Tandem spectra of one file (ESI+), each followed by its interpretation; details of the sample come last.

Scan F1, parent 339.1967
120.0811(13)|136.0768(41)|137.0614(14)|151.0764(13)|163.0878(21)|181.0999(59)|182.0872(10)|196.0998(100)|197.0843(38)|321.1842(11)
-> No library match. No formula scored well. Losses from the precursor: H2O to 321.1842. By mass alone: 151.0764 C9H11O2+, 120.0811 C8H10N+. Elutes at 3.7 min.

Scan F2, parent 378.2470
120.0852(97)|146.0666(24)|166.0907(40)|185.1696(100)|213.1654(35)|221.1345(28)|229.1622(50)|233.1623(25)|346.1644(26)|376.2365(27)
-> Best ion formula, uncertain: C22H36NO2S+. This scan alone may not settle the call. Much of the strong signal is not assigned to this ion. Elutes at 4.1 min.

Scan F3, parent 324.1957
110.0720(6)|120.0819(10)|121.0782(9)|129.1019(7)|163.0879(81)|164.0900(8)|180.1089(6)|181.0997(100) <C14H13+>|182.1015(16)|234.1312(6)
-> Best ion formula, uncertain: C21H26NO2+. (p = 0.80). Elutes at 3.5 min.

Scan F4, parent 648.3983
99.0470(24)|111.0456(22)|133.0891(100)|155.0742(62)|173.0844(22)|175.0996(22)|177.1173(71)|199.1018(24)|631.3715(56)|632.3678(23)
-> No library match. No formula scored well. Losses from the precursor: NH3 to 631.3715. Elutes at 4.0 min.

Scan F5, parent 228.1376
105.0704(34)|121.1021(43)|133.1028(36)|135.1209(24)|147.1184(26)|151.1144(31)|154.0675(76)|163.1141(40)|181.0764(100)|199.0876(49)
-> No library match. No formula scored well. By mass alone: 121.1021 C9H13+, 105.0704 C8H9+. Elutes at 3.5 min.

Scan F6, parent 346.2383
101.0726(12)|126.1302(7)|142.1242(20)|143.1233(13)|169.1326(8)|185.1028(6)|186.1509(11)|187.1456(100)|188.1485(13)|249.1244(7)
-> Best ion formula, uncertain: C21H32NO3+. Much of the strong signal is not assigned to this ion. Elutes at 3.3 min.

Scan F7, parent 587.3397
99.0479(32)|111.0459(34)|125.0617(36)|133.0885(100) <C9H11N+•>|137.0612(31)|155.0731(72) <C11H9N+•>|177.1146(59) <C11H15NO+•>|199.0991(31)|305.1656(27) <C20H21N2O+>|585.3041(66)
-> Best ion formula, uncertain: C26H47N6O9+. This scan alone may not settle the call. (p = 0.73). Elutes at 3.9 min.

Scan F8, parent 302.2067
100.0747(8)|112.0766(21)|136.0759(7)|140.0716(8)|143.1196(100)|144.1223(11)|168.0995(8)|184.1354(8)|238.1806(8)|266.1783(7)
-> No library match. No formula scored well. By mass alone: 140.0716 C7H10NO2+, 112.0766 C6H10NO+. Elutes at 3.4 min.

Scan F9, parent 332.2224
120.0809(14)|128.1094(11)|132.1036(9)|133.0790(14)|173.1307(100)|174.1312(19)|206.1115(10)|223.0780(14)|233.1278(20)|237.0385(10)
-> Best ion formula, uncertain: C20H30NO3+. Much of the strong signal is not assigned to this ion. Elutes at 3.4 min.

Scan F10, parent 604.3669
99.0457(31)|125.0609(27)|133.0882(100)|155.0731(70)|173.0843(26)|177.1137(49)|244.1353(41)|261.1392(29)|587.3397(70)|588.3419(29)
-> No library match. No formula scored well. Losses from the precursor: NH3 to 587.3397. Elutes at 3.9 min.

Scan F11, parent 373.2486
120.0825(19)|129.0653(20) <C5H9N2O2+>|132.1020(21) <C6H14NO2+>|152.1084(19)|169.1355(19)|196.1457(87)|197.1311(100) <C15H17+>|198.1343(24)|214.1569(38)|215.1423(29) <C15H19O+>
-> Best ion formula, uncertain: C22H33N2O3+. Another ion of the same compound would help confirm this. (p = 0.82). Elutes at 3.4 min.

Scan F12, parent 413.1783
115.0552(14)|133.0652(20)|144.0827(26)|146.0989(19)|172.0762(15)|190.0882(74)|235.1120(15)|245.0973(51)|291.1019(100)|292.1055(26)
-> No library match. No formula scored well. By mass alone: 115.0552 C9H7+. Elutes at 3.8 min.

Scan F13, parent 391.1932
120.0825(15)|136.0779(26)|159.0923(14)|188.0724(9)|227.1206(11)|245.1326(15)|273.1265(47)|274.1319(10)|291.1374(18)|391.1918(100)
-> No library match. No formula scored well. Losses from the precursor: C6H10O4 to 245.1326. Elutes at 3.5 min.

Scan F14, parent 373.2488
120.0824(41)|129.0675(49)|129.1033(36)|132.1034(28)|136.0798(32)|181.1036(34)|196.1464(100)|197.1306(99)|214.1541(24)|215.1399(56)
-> Best ion formula, uncertain: C22H33N2O3+. Elutes at 3.3 min.

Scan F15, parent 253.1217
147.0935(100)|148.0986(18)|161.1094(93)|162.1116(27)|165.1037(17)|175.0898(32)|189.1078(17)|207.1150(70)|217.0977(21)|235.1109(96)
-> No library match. No formula scored well. Losses from the precursor: H2O to 235.1109, CH2O2 to 207.1150. Elutes at 3.7 min.

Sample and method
Organism or sample type: Homo sapiens
Acquired on: maXis
Study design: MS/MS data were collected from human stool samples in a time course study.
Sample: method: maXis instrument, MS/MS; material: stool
Study: Human Stool Study from Human Stool
Repository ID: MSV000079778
